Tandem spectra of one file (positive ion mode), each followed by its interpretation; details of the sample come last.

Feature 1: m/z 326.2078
[110.0714,4] "C5H8N3+", [116.0706,5] "C5H10NO2+", [126.0551,6] "C6H8NO2+", [183.1492,8] "C10H19N2O+", [195.1129,6] "C10H15N2O2+", [204.0115,7]
[205.0151,14], [206.0074,5], [211.1444,5] "C11H19N2O2+", [223.0255,6], [229.1549,100] "C11H21N2O3+ loss of C5H7NO", [230.1589,5]
[269.0312,5], [309.1450,6], [326.2076,54] "C16H28N3O4+ (precursor)"
ID: Tentatively Pro-Pro-Ile, CCC(C)C(NC(=O)C1CCCN1C(=O)C1CCCN1)C(=O)O or a related isomer (C16H27N3O4, [M+H]+). Estimated probability 0.50. Eluted at 2.9 min.

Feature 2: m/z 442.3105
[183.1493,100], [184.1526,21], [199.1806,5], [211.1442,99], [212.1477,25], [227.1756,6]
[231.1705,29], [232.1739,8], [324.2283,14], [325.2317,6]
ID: Tentative composition C22H41N4O5+. What was isolated is the M+1 isotope of that ion. Estimated probability 0.51. Eluted at 2.9 min.

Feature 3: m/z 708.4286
[110.0713,5] "C5H8N3+", [116.0707,8] "C5H10NO2+", [120.0807,5] "C8H10N+", [129.1022,7], [169.1336,17] "C9H17N2O+", [171.0766,5] "C7H11N2O3+"
[171.1127,6] "C8H15N2O2+", [197.1284,34] "C10H17N2O2+", [199.1075,6] "C9H15N2O3+", [199.1440,6] "C10H19N2O2+", [213.1235,100] "C10H17N2O3+", [214.1272,8]
[280.1661,11] "C14H22N3O3+", [296.1972,34] "C15H26N3O3+", [298.1763,40] "C14H24N3O4+", [300.1917,6] "C14H26N3O4+", [312.1917,7] "C15H26N3O4+", [352.2233,4]
[367.2702,7], [369.2498,23], [379.2343,18], [395.2660,19] "C20H35N4O4+", [397.2448,98], [398.2482,16]
[468.3181,26], [478.3028,43], [496.3134,61] "C24H42N5O6+", [497.3163,10]
ID: [M+H]+ of C34H57N7O9; probably CC(C)C(NC(=O)C(NC(=O)C1CCCN1C(=O)C(N)C(C)O)C(C)C)C(=O)NC(C(=O)N1CCCC1C(=O)N1CCCC1C(=O)O)C(C)C or a near isomer. Estimated probability 0.80. Eluted at 2.9 min.
Possible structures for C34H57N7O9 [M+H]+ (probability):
- CC(C)C(NC(=O)C(NC(=O)C1CCCN1C(=O)C(N)C(C)O)C(C)C)C(=O)NC(C(=O)N1CCCC1C(=O)N1CCCC1C(=O)O)C(C)C: 80%
- none of these: 20%

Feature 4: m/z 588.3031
[110.0714,5] "C5H8N3+", [120.0809,22] "C8H10N+", [129.1022,16], [136.0758,5] "C8H10NO+", [166.0864,54] "C9H12NO2+", [169.1336,64] "C9H17N2O+"
[170.1368,4], [181.0973,6] "C9H13N2O2+", [183.1491,7] "C10H19N2O+", [197.1285,76] "C10H17N2O2+", [209.0925,17] "C10H13N2O3+", [211.1438,7] "C11H19N2O2+"
[217.1335,5] "C13H17N2O+", [227.1027,5] "C10H15N2O4+", [245.1135,22] "C10H17N2O5+", [263.1392,100] "C14H19N2O3+", [264.1428,11], [298.1757,6] "C14H24N3O4+"
[308.1599,5] "C15H22N3O4+", [326.1712,61] "C15H24N3O5+", [327.1737,5], [343.1974,4] "C15H27N4O5+", [374.1713,6] "C19H24N3O5+", [392.1815,6] "C19H26N3O6+"
[588.3035,5] "C29H42N5O8+ (precursor)"
ID: [M+H]+ of C29H41N5O8; probably CC(C)C(NC(=O)C1CCCN1)C(=O)NC(CCC(=O)O)C(=O)N1CCCC1C(=O)NC(Cc1ccccc1)C(=O)O or a near isomer. Class: Polypeptides. Estimated probability 0.78. Eluted at 2.9 min.
Possible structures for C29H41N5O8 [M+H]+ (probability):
- CC(C)C(NC(=O)C1CCCN1)C(=O)NC(CCC(=O)O)C(=O)N1CCCC1C(=O)NC(Cc1ccccc1)C(=O)O: 78%
- none of these: 22%

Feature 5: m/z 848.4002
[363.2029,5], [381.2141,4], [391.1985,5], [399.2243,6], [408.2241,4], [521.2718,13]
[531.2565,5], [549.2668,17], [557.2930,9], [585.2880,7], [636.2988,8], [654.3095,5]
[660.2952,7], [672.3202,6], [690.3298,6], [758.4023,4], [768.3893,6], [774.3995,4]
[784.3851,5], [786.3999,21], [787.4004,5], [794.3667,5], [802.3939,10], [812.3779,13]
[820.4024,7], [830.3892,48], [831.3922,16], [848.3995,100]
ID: Mass differences fit H2O to 830.3892, 2 H2O to 812.3779, CH2O2 to 802.3939, CH2O2 + H2O to 784.3851. Eluted at 3.0 min.

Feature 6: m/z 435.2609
[120.0808,10] "C8H10N+", [128.0706,15] "C6H10NO2+", [129.1022,6], [155.0815,4] "C7H11N2O2+", [166.0863,13] "C9H12NO2+", [167.1544,66] "C10H19N2+"
[168.1576,5], [195.1492,48] "C11H19N2O+", [196.1528,5], [197.0922,5] "C9H13N2O3+", [213.1230,5] "C10H17N2O3+", [223.1081,5] "C11H15N2O3+"
[223.1442,89] "C12H19N2O2+", [224.1476,7], [225.1234,100] "C11H17N2O3+", [226.1270,8], [261.1346,23] "C13H17N4O2+", [367.0965,8]
ID: Likely formula C22H34N4O5 ([M+H]+, ion C22H35N4O5+). Estimated probability 0.81. Eluted at 3.0 min.

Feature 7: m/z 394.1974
[120.0808,28] "C8H10N+", [132.1020,4] "C6H14NO2+", [134.0964,16] "C9H12N+", [166.0863,11] "C9H12NO2+", [218.0813,6] "C12H12NO3+", [235.1078,100] "C12H15N2O3+"
[236.1113,8], [263.1027,8] "C13H15N2O4+"
ID: Likely formula C19H27N3O6 ([M+H]+, ion C19H28N3O6+). Estimated probability 1.00. Eluted at 3.1 min.
Possible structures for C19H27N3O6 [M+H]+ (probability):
- Asp-Phe-Leu, CC(C)CC(NC(=O)C(Cc1ccccc1)NC(=O)C(N)CC(=O)O)C(=O)O: 11%
- Asp-Phe-Ile, CCC(C)C(NC(=O)C(Cc1ccccc1)NC(=O)C(N)CC(=O)O)C(=O)O: 8%
- none of these: 81%

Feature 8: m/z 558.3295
[195.1128,4] "C10H15N2O2+", [263.1392,40] "C14H19N2O3+", [360.1920,100] "C19H26N3O4+", [361.1953,13]
ID: [M+H]+ of C29H43N5O6; probably CC(C)C(N)C(=O)NC(C(=O)N1CCCC1C(=O)N1CCCC1C(=O)NC(Cc1ccccc1)C(=O)O)C(C)C or a near isomer. Class: Polypeptides. Estimated probability 0.78. Eluted at 3.1 min.
Possible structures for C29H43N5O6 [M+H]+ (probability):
- CC(C)C(N)C(=O)NC(C(=O)N1CCCC1C(=O)N1CCCC1C(=O)NC(Cc1ccccc1)C(=O)O)C(C)C: 78%
- none of these: 22%

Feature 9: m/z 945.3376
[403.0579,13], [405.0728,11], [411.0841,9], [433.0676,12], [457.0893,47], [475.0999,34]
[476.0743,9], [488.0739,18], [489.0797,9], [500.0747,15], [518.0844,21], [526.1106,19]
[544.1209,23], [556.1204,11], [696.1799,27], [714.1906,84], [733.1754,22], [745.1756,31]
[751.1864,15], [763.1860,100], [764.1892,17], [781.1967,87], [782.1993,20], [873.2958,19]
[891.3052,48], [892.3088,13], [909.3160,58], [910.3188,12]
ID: Mass differences fit 2 H2O to 909.3160, 3 H2O to 891.3052. Eluted at 3.2 min.

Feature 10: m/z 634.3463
[102.0551,11] "C4H8NO2+", [120.0807,10] "C8H10N+", [129.1022,14], [132.1021,19] "C6H14NO2+", [136.0758,19] "C8H10NO+", [183.1493,63] "C10H19N2O+"
[199.1079,20] "C9H15N2O3+", [211.1443,76] "C11H19N2O2+", [212.1476,8], [227.1029,100] "C10H15N2O4+", [229.1549,29] "C11H21N2O3+", [233.1647,10] "C14H21N2O+"
[245.1134,43] "C10H17N2O5+", [247.1075,12] "C13H15N2O3+", [265.1186,11] "C13H17N2O4+", [293.1132,9] "C14H17N2O5+", [295.1656,36] "C15H23N2O4+", [322.1760,9] "C16H24N3O4+"
[340.1870,70] "C16H26N3O5+", [356.1966,7] "C20H26N3O3+", [358.1978,8] "C16H28N3O6+", [390.1663,64] "C19H24N3O6+", [406.1967,9] "C20H28N3O6+", [475.2555,39] "C24H35N4O6+"
[503.2495,23] "C25H35N4O7+", [521.2610,62] "C25H37N4O8+", [522.2633,9], [634.3491,24] "C31H48N5O9+ (precursor)"
ID: Tentatively CCC(C)C(NC(=O)C(Cc1ccc(O)cc1)NC(=O)C(CC(C)C)NC(=O)C1CCCN1C(=O)C(N)CCC(=O)O)C(=O)O or a related isomer (C31H47N5O9, [M+H]+). Estimated probability 0.51. Eluted at 3.2 min.

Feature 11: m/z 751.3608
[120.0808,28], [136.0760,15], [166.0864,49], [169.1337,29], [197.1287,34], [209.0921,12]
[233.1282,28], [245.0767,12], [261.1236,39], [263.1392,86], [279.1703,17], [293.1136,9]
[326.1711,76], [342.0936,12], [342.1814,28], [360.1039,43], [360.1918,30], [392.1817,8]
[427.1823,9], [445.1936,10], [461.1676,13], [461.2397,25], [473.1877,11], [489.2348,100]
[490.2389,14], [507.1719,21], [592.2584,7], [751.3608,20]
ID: Small ions: 169.1337 C9H17N2O+, 136.0760 C8H10NO+, 120.0808 C8H10N+. Commonly read as 136.0760 (tyrosine immonium), 120.0808 (phenylalanine immonium), though other structures fit. Ranked ion formulas (unconfirmed): C32H55N4O16+ (score 0.21, explains 100%). Eluted at 3.3 min.

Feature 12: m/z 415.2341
[125.0710,25] "C6H9N2O+", [132.1019,5] "C6H14NO2+", [140.0707,7] "C7H10NO2+", [146.0601,6] "C9H8NO+", [159.0918,21] "C10H11N2+", [170.0602,9] "C11H8NO+"
[183.1129,17] "C9H15N2O2+", [183.1493,12] "C10H19N2O+", [187.0866,5] "C11H11N2O+", [188.0707,100] "C11H10NO2+", [189.0740,7], [205.0972,33] "C11H13N2O2+"
[211.1440,11] "C11H19N2O2+", [229.1547,10] "C11H21N2O3+", [256.1446,37] "C15H18N3O+", [284.1395,32] "C16H18N3O2+", [285.1209,5], [285.1435,4]
[301.1548,19] "C17H21N2O3+", [302.1498,20] "C16H20N3O3+", [318.1814,14] "C17H24N3O3+ loss of C5H7NO", [415.2332,4] "C22H31N4O4+ (precursor)"
ID: Tentatively CCC(C)C(NC(=O)C(Cc1c[nH]c2ccccc12)NC(=O)C1CCCN1)C(=O)O or a related isomer (C22H30N4O4, [M+H]+). Estimated probability 0.51. Eluted at 3.3 min.

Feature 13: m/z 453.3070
[167.1544,27] "C10H19N2+", [195.1492,35] "C11H19N2O+", [223.1442,100] "C12H19N2O2+", [224.1478,9], [336.2283,11] "C18H30N3O3+"
ID: Likely formula C23H40N4O5 ([M+H]+, ion C23H41N4O5+). Estimated probability 0.73. Eluted at 3.3 min.

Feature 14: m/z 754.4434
[103.0390,100] "C4H7O3+", [117.0910,4] "C6H13O2+", [131.0703,13] "C6H11O3+", [133.0860,72] "C6H13O3+", [147.0653,14] "C6H11O4+", [163.0966,4] "C7H15O4+"
[175.0966,7] "C8H15O4+", [177.1122,16] "C8H17O4+", [207.1230,6] "C9H19O5+"
ID: Likely formula C32H64O18 ([M+NH4]+, ion C32H68NO18+). Estimated probability 0.87. Eluted at 3.3 min.

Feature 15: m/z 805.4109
[120.0808,20] "C8H10N+", [169.1335,28] "C9H17N2O+", [171.1130,28] "C8H15N2O2+", [197.1286,26] "C10H17N2O2+", [199.1079,42] "C9H15N2O3+", [219.1496,10] "C13H19N2O+"
[229.1179,13] "C10H17N2O4+", [246.1450,21] "C10H20N3O4+", [263.1038,8], [280.1656,22] "C14H22N3O3+", [298.1763,100] "C14H24N3O4+", [344.1972,17] "C19H26N3O3+"
[373.2240,9] "C20H29N4O3+", [377.1450,15], [378.1292,30], [417.2494,20], [445.2448,31], [459.2220,26]
[491.2134,13], [508.2406,10], [560.2729,31], [561.2740,8], [656.3013,13] "C28H44N6O12+•", [674.3149,13] "C31H44N7O10+"
[675.2993,16] "C31H43N6O11+", [704.3612,13] "C33H50N7O10+", [788.3818,8] "C37H54N7O12+ loss of NH3", [805.4105,52] "C37H57N8O12+ (precursor)"
ID: Tentative composition C37H57N8O12+. Estimated probability 0.64. Eluted at 3.3 min.

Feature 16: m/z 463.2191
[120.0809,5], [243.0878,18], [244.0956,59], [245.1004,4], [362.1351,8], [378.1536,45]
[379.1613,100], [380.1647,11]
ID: Ranked ion formulas (unconfirmed): C22H31N4O7+ (score 0.29, explains 92%). Eluted at 3.4 min.

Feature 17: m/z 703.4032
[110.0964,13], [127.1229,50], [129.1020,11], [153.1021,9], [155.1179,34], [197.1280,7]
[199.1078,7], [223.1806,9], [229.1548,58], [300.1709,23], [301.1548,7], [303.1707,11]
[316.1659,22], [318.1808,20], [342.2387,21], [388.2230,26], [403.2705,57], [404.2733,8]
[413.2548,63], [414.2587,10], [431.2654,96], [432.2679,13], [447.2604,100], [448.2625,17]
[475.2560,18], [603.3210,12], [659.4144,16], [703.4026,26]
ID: Mass differences fit CO2 to 659.4144. Small ions: 155.1179 C8H15N2O+, 153.1021 C8H13N2O+, 127.1229 C7H15N2+, 110.0964 C7H12N+. Eluted at 3.4 min.

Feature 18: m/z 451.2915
[167.1543,100] "C10H19N2+", [168.1576,6], [195.1492,71] "C11H19N2O+", [196.1526,5], [223.1442,76] "C12H19N2O2+", [224.1477,5]
[241.1547,31] "C12H21N2O3+"
ID: Tentative composition C23H39N4O5+. Estimated probability 0.73. Eluted at 3.5 min.

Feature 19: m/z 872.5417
[131.0703,11] "C6H11O3+", [133.0860,100] "C6H13O3+", [175.0969,6] "C8H15O4+", [177.1122,18] "C8H17O4+"
ID: Likely formula C38H78O20 ([M+NH4]+, ion C38H82NO20+). Class: Organooxygen compounds. Estimated probability 0.89. Eluted at 3.5 min.
Possible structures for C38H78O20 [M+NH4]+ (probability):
- OCCOCCOCCOCCOCCOCCOCCOCCOCCOCCOCCOCCOCCOCCOCCOCCOCCOCCOCCO: 47%
- none of these: 53%

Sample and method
Organism: Pseudomonas sp. GV012
Instrument: Q Exactive
This injection: medium: R2A; material: culture supernatant; method: C18 reverse phase, positive mode, Q Exactive; strain: Pseudomonas sp. GV012; extract: methanol-water (1:1)
Study: Populus trees 153 microbial isolates
Accession: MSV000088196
